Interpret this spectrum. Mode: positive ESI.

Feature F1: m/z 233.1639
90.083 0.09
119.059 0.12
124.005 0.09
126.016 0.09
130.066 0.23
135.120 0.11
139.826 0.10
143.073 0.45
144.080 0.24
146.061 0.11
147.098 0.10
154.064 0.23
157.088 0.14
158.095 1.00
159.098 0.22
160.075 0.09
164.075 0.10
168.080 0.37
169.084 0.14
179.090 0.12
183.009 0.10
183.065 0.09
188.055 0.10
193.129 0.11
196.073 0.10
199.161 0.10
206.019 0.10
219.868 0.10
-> Fragments: 158.095 C11H12N+, 144.080 C10H10N+, 119.059 C7H7N2+. Likely formula C14H20N2O ([M+H]+, ion C14H21N2O+). Observed at 2.8 min.

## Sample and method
The study covers: Homo sapiens, Rattus norvegicus
Instrument: maXis
Preparation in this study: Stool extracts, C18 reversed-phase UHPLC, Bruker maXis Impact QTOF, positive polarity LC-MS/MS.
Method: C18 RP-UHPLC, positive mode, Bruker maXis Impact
Material: stool
Project: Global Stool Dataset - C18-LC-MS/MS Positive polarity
Keywords: Stool
